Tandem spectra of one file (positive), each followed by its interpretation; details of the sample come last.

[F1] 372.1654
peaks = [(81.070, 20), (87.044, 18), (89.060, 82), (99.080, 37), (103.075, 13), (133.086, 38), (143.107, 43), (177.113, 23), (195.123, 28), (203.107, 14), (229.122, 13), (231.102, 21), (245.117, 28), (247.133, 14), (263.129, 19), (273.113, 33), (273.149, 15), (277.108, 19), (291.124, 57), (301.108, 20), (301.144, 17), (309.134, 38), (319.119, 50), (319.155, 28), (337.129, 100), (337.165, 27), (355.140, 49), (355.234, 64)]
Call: Ion C17H26NO8+, likely [M+NH4]+ of C17H22O8; structure open. Elutes at 265 s.
Peak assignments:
- 81.070 C6H9+
- 87.044 C4H7O2+
- 89.060 C4H9O2+
- 99.080 C6H11O+
- 103.075 C5H11O2+
- 133.086 C6H13O3+
- 143.107 C8H15O2+
- 177.113 C8H17O4+ (loss of C9H9NO4)
- 195.123 C8H19O5+ (loss of C9H7NO3)
- 203.107 C13H15O2+ (loss of C4H11NO6)
- 229.122 C15H17O2+ (loss of C2H9NO6)
- 231.102 C14H15O3+ (loss of C3H11NO5)
- 245.117 C15H17O3+ (loss of C2H9NO5)
- 247.133 C15H19O3+ (loss of C2H7NO5)
- 291.124 C16H19O5+ (loss of CH7NO3)
- 301.108 C17H17O5+ (loss of H9NO3)

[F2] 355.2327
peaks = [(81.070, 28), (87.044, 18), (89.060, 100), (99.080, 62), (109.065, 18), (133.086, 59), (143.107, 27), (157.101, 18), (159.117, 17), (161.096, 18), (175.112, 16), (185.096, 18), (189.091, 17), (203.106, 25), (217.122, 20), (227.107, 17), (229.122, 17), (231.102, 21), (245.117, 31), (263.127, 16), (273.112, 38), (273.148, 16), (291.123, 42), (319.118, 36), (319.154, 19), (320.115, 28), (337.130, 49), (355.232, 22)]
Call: Ion C16H35O8+, likely [M+H]+ of C16H34O8; structure open. Likely class: Organooxygen compounds. A better scan would help confirm this. Elutes at 267 s.
Structure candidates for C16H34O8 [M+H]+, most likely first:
- 0.13 CCC(CO)(COCCOCCO)COCCOCCOCCO (in silico)
- 0.87 not listed
Peak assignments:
- 81.070 C6H9+
- 87.044 C4H7O2+
- 89.060 C4H9O2+
- 99.080 C6H11O+
- 109.065 C7H9O+
- 133.086 C6H13O3+
- 143.107 C8H15O2+
- 157.101 C12H13+ (loss of C4H22O8)
- 159.117 C12H15+ (loss of C4H20O8)
- 161.096 C11H13O+ (loss of C5H22O7)
- 175.112 C12H15O+ (loss of C4H20O7)
- 185.096 C13H13O+ (loss of C3H22O7)
- 189.091 C12H13O2+ (loss of C4H22O6)
- 355.232 precursor

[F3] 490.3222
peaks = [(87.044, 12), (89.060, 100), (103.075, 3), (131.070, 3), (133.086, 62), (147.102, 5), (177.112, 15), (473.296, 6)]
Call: Likely COCCOCCOCCOCCOCCOCCOCCOCCOCCOCCO (C21H44O11, [M+NH4]+). Likely class: Organooxygen compounds. Elutes at 267 s.
Structure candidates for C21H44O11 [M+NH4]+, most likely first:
- 0.73 COCCOCCOCCOCCOCCOCCOCCOCCOCCOCCO
- 0.27 not listed
Peak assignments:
- 87.044 C4H7O2+
- 89.060 C4H9O2+
- 133.086 C6H13O3+
- 147.102 C7H15O3+ (piece *CCOCCOCCOC)
- 177.112 C8H17O4+
- 473.296 C21H45O11+ (loss of NH3)

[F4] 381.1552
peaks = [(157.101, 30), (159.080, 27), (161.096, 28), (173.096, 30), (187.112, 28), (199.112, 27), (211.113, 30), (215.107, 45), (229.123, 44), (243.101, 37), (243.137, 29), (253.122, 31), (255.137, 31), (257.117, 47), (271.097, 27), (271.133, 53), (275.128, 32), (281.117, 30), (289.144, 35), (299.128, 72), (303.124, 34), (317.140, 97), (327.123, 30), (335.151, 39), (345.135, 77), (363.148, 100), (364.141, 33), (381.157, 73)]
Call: Ion C19H25O8+, likely [M+H]+ of C19H24O8; structure open. Elutes at 272 s.
Peak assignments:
- 157.101 C12H13+
- 159.080 C11H11O+
- 161.096 C11H13O+
- 173.096 C12H13O+
- 187.112 C13H15O+ (loss of C6H10O7)
- 199.112 C14H15O+ (loss of C5H10O7)
- 211.113 C15H15O+ (loss of C4H10O7)
- 215.107 C14H15O2+ (loss of C5H10O6)
- 229.123 C15H17O2+ (loss of C4H8O6)
- 243.101 C15H15O3+ (loss of C4H10O5)
- 243.137 C16H19O2+ (loss of C3H6O6)
- 253.122 C17H17O2+ (loss of C2H8O6)
- 255.137 C17H19O2+ (loss of C2H6O6)
- 257.117 C16H17O3+ (loss of C3H8O5)
- 271.097 C16H15O4+ (loss of C3H10O4)
- 271.133 C17H19O3+ (loss of C2H6O5)
- 275.128 C16H19O4+ (loss of C3H6O4)
- 281.117 C18H17O3+ (loss of CH8O5)
- 289.144 C17H21O4+ (loss of C2H4O4)
- 299.128 C18H19O4+ (loss of CH6O4)
- 327.123 C19H19O5+ (loss of 3 H2O)
- 381.157 precursor

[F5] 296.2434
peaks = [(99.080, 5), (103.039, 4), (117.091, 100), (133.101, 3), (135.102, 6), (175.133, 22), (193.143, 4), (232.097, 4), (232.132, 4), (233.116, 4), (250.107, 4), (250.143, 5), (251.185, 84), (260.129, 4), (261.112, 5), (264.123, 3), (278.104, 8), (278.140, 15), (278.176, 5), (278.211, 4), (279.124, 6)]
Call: Ion C14H34NO5+, likely [M+NH4]+ of C14H30O5; structure open. A better scan would help confirm this. Elutes at 273 s.
Peak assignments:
- 99.080 C6H11O+ (loss of C8H23NO4)
- 103.039 C4H7O3+ (loss of C10H27NO2)
- 117.091 C6H13O2+ (loss of C8H21NO3)
- 135.102 C6H15O3+ (loss of C8H19NO2)
- 251.185 C12H27O5+ (loss of C2H7N)

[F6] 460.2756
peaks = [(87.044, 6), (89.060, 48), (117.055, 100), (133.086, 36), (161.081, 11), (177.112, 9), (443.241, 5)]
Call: Likely COC(=O)COCCOCCOCCOCCOCCOCCOCCOCCO (C19H38O11, [M+NH4]+). Likely class: Carboxylic acids and derivatives. Elutes at 276 s.
Structure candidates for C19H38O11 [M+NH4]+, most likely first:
- 0.74 COC(=O)COCCOCCOCCOCCOCCOCCOCCOCCO
- 0.05 O=C(O)CCOCCOCCOCCOCCOCCOCCOCCOCCO
- 0.21 not listed
Peak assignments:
- 87.044 C4H7O2+
- 89.060 C4H9O2+ (piece *CCOCCO)
- 117.055 C5H9O3+
- 133.086 C6H13O3+ (piece *CCOCCOCCO)
- 161.081 C7H13O4+
- 177.112 C8H17O4+ (piece *CCOCCOCCOCCO)

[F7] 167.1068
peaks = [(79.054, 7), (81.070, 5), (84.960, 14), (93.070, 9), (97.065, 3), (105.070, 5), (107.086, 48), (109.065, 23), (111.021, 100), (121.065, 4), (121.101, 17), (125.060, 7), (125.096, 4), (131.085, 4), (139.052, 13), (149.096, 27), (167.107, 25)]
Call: The ion is C10H15O2+. Elutes at 279 s.

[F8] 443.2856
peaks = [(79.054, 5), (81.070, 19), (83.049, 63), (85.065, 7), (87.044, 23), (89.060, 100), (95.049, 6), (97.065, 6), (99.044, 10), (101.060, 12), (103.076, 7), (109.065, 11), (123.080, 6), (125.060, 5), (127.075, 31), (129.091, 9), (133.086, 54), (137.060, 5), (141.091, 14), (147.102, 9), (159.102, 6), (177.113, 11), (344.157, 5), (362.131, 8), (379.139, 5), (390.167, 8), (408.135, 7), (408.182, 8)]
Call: Best ion formula, uncertain: C20H43O10+. Elutes at 282 s.
Peak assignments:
- 79.054 C6H7+
- 81.070 C6H9+
- 83.049 C5H7O+
- 85.065 C5H9O+
- 87.044 C4H7O2+
- 89.060 C4H9O2+
- 95.049 C6H7O+
- 97.065 C6H9O+
- 99.044 C5H7O2+
- 101.060 C5H9O2+
- 103.076 C5H11O2+
- 109.065 C7H9O+
- 123.080 C8H11O+
- 125.060 C7H9O2+
- 127.075 C7H11O2+
- 129.091 C7H13O2+
- 133.086 C6H13O3+
- 137.060 C8H9O2+
- 141.091 C8H13O2+
- 147.102 C7H15O3+
- 159.102 C8H15O3+
- 177.113 C8H17O4+

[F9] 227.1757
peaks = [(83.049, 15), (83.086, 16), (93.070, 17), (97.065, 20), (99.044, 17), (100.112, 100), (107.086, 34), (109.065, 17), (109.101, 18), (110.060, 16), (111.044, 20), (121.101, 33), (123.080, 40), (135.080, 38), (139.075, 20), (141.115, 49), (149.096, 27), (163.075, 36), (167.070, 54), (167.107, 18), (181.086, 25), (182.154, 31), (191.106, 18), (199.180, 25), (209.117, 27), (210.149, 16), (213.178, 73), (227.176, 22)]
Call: Best ion formula, uncertain: C12H23N2O2+. Elutes at 283 s.
Structure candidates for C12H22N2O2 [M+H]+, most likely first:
- 0.13 1,8-diazacyclotetradecane-2,7-dione, O=C1CCCCC(=O)NCCCCCCN1
- 0.87 not listed
Peak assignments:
- 83.049 C5H7O+ (loss of C7H16N2O)
- 83.086 C6H11+ (loss of C6H12N2O2)
- 93.070 C7H9+ (loss of C5H14N2O2)
- 97.065 C6H9O+ (loss of C6H14N2O)
- 99.044 C5H7O2+ (loss of C7H16N2)
- 100.112 C6H14N+ (loss of C6H9NO2)
- 107.086 C8H11+ (loss of C4H12N2O2)
- 109.065 C7H9O+ (loss of C5H14N2O)
- 109.101 C8H13+ (loss of C4H10N2O2)
- 110.060 C6H8NO+ (loss of C6H15NO)
- 111.044 C6H7O2+ (loss of C6H16N2)
- 121.101 C9H13+ (loss of C3H10N2O2)
- 123.080 C8H11O+ (loss of C4H12N2O)
- 135.080 C9H11O+ (loss of C3H12N2O)
- 139.075 C8H11O2+ (loss of C4H12N2)
- 149.096 C10H13O+ (loss of C2H10N2O)
- 167.107 C10H15O2+ (loss of C2H8N2)
- 182.154 C11H20NO+ (loss of CH3NO)
- 199.180 C11H23N2O+ (loss of CO)
- 210.149 C12H20NO2+ (loss of NH3)
- 227.176 precursor

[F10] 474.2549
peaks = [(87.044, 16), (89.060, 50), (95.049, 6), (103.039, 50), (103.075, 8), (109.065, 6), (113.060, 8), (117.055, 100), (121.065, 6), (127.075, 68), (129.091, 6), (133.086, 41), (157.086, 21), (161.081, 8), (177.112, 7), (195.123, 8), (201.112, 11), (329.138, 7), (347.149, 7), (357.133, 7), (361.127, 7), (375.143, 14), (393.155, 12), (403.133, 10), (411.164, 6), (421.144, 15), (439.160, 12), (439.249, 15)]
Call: [M+NH4]+ of C19H36O12; a weak lead is COC(=O)COCCOCCOCCOCCOCCOCCOCCOCC(=O)O or something close to it. Likely class: Carboxylic acids and derivatives. Elutes at 284 s.
Structure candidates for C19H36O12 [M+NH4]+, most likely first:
- 0.21 COC(=O)COCCOCCOCCOCCOCCOCCOCCOCC(=O)O
- 0.79 not listed
Peak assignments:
- 87.044 C4H7O2+
- 89.060 C4H9O2+
- 95.049 C6H7O+
- 103.039 C4H7O3+
- 103.075 C5H11O2+
- 109.065 C7H9O+
- 113.060 C6H9O2+
- 117.055 C5H9O3+
- 121.065 C8H9O+
- 127.075 C7H11O2+
- 129.091 C7H13O2+
- 133.086 C6H13O3+
- 157.086 C8H13O3+
- 161.081 C7H13O4+
- 177.112 C8H17O4+
- 195.123 C8H19O5+
- 201.112 C10H17O4+

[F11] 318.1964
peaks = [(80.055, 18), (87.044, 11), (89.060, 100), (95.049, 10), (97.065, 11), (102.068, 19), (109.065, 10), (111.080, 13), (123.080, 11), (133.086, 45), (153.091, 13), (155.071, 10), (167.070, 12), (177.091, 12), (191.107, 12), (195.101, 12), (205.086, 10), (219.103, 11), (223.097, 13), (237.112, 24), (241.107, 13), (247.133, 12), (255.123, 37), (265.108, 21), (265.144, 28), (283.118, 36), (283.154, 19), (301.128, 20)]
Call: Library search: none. No confident formula. Small ions: 111.080 C7H11O+, 109.065 C7H9O+, 97.065 C6H9O+, 95.049 C6H7O+, 89.060 C4H9O2+, 87.044 C4H7O2+. Elutes at 285 s.

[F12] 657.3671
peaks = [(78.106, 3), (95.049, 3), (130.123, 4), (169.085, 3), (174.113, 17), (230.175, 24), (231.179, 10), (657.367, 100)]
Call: Best ion formula, uncertain: C28H58NaO15+. This ion alone may not settle the call. Elutes at 287 s.

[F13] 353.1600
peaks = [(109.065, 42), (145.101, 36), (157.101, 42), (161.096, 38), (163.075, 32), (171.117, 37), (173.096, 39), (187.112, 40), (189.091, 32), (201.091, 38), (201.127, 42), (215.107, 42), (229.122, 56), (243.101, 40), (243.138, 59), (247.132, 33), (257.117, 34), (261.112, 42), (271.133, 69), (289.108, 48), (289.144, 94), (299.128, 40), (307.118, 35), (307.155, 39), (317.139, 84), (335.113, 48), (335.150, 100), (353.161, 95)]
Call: Ion C18H25O7+, likely [M+H]+ of C18H24O7; structure open. Elutes at 288 s.
Structure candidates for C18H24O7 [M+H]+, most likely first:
- 0.12 CC(O)C1OC(=O)CC2C1CC1OC(=O)C3(C)C(O)C4OC4C2(C)C13 (in silico)
- 0.10 CC1C(=O)OC2CC34C5CC(C(C)(C)C)C3C(O)OC4(C(=O)O5)C21O
- 0.06 C=C(C)C1C2OC(=O)C1C1(O)C3OC3C3(CCC(C)(O)O3)C1(C)C2O
- 0.72 not listed
Peak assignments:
- 109.065 C7H9O+
- 145.101 C11H13+
- 157.101 C12H13+ (loss of C6H12O7)
- 161.096 C11H13O+ (loss of C7H12O6)
- 163.075 C10H11O2+ (loss of C8H14O5)
- 171.117 C13H15+ (loss of C5H10O7)
- 173.096 C12H13O+ (loss of C6H12O6)
- 187.112 C13H15O+ (loss of C5H10O6)
- 189.091 C12H13O2+ (loss of C6H12O5)
- 201.091 C13H13O2+ (loss of C5H12O5)
- 201.127 C14H17O+ (loss of C4H8O6)
- 215.107 C14H15O2+ (loss of C4H10O5)
- 229.122 C15H17O2+ (loss of C3H8O5)
- 243.101 C15H15O3+ (loss of C3H10O4)
- 243.138 C16H19O2+ (loss of C2H6O5)
- 247.132 C15H19O3+ (loss of C3H6O4)
- 257.117 C16H17O3+ (loss of C2H8O4)
- 261.112 C15H17O4+ (loss of C3H8O3)
- 271.133 C17H19O3+ (loss of CH6O4)
- 289.108 C16H17O5+ (loss of C2H8O2)
- 289.144 C17H21O4+ (loss of CH2O2 + H2O)
- 299.128 C18H19O4+ (loss of 3 H2O)
- 307.118 C16H19O6+ (loss of C2H6O)
- 317.139 C18H21O5+ (loss of 2 H2O)
- 353.161 precursor

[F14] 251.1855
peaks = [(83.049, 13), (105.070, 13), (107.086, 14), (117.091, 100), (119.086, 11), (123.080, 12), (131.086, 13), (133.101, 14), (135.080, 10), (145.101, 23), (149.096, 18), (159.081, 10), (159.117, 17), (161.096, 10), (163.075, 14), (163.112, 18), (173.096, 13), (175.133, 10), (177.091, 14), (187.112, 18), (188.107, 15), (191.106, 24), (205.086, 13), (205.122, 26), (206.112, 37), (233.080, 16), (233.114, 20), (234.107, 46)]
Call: Ion C12H27O5+, likely [M+H]+ of C12H26O5; structure open. Elutes at 288 s.

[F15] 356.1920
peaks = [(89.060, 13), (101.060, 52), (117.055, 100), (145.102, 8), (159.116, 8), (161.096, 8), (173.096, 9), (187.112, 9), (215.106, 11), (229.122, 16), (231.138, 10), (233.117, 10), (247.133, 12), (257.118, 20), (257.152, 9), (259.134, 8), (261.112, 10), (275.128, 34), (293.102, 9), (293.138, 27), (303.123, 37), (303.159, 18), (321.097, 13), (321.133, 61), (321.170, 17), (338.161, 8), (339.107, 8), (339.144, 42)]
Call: [M+NH4]+ of C14H26O9; a weak lead is COC(=O)COCCOCCOCCOCCOCC(=O)OC or something close to it. Much of the strong signal is not assigned to this ion. Elutes at 289 s.

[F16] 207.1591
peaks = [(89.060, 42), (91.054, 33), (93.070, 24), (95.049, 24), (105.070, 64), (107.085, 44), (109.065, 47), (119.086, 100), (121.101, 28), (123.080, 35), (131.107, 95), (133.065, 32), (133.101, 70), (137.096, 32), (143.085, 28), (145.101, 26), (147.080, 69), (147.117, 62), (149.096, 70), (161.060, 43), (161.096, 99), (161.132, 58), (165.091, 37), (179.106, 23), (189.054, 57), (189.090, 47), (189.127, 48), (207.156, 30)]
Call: The ion is C10H23O4+. May be an in-source fragment. Elutes at 290 s.

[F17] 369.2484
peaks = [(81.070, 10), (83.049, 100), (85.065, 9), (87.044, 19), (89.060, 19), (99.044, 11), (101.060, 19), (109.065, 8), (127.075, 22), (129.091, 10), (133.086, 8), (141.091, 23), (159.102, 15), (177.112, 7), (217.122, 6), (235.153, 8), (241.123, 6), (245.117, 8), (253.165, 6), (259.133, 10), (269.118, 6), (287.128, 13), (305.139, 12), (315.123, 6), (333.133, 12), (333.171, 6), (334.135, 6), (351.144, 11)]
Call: Ion C17H37O8+, likely [M+H]+ of C17H36O8; structure open. Elutes at 291 s.
Peak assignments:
- 81.070 C6H9+
- 83.049 C5H7O+
- 85.065 C5H9O+
- 87.044 C4H7O2+
- 89.060 C4H9O2+
- 99.044 C5H7O2+
- 101.060 C5H9O2+
- 109.065 C7H9O+
- 127.075 C7H11O2+
- 129.091 C7H13O2+
- 133.086 C6H13O3+
- 141.091 C8H13O2+
- 159.102 C8H15O3+
- 177.112 C8H17O4+ (loss of C9H20O4)
- 235.153 C11H23O5+ (loss of C6H14O3)
- 253.165 C11H25O6+ (loss of C6H12O2)

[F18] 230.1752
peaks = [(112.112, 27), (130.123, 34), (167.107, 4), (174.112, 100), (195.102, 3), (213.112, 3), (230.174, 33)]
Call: Likely Icaridin, CCC(C)OC(=O)N1CCCCC1CCO (C12H23NO3, [M+H]+). Likely class: Piperidines. Elutes at 292 s.
Structure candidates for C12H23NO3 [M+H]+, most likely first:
- 0.81 Icaridin, CCC(C)OC(=O)N1CCCCC1CCO
- 0.19 not listed
Peak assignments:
- 112.112 C7H14N+ (loss of C5H10O3)
- 130.123 C7H16NO+ (piece *N1CCCCC1CCO)
- 167.107 C10H15O2+ (loss of C2H9NO)
- 174.112 C8H16NO3+ (piece *OC(=O)N1CCCCC1CCO)
- 230.174 precursor

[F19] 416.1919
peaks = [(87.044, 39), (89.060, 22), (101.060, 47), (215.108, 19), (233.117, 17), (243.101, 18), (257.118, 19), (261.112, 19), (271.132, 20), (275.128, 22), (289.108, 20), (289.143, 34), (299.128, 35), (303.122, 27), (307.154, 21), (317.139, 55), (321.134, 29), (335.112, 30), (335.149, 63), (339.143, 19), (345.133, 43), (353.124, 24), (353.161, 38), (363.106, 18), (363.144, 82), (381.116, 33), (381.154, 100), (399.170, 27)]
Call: Ion C19H30NO9+, likely [M+NH4]+ of C19H26O9; structure open. Elutes at 293 s.
Peak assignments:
- 87.044 C4H7O2+
- 89.060 C4H9O2+
- 101.060 C5H9O2+
- 233.117 C14H17O3+ (loss of C5H13NO6)
- 257.118 C16H17O3+ (loss of C3H13NO6)
- 271.132 C17H19O3+ (loss of C2H11NO6)
- 275.128 C16H19O4+ (loss of C3H11NO5)
- 289.108 C16H17O5+ (loss of C3H13NO4)
- 289.143 C17H21O4+ (loss of C2H9NO5)
- 299.128 C18H19O4+ (loss of CH11NO5)
- 303.122 C17H19O5+ (loss of C2H11NO4)
- 307.154 C17H23O5+ (loss of C2H7NO4)
- 317.139 C18H21O5+ (loss of CH9NO4)
- 321.134 C17H21O6+ (loss of C2H9NO3)
- 335.112 C17H19O7+ (loss of C2H11NO2)
- 335.149 C18H23O6+ (loss of CH7NO3)
- 339.143 C17H23O7+ (loss of C2H7NO2)
- 345.133 C19H21O6+ (loss of H9NO3)
- 353.124 C17H21O8+ (loss of C2H9NO)
- 353.161 C18H25O7+ (loss of CH5NO2)
- 363.144 C19H23O7+ (loss of 2 H2O + NH3)
- 381.154 C19H25O8+ (loss of H2O + NH3)

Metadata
Source given for the study: environmental samples
Mass spectrometer: Q Exactive
Preparation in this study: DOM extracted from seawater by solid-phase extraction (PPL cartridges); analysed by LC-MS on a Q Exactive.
Extract: solid-phase extraction (PPL)
Method: Q Exactive LC-MS
Material: coral reef seawater dissolved organic matter
Setting: coral reef
Data set: DOM - Curacao Coral Reef
Tags: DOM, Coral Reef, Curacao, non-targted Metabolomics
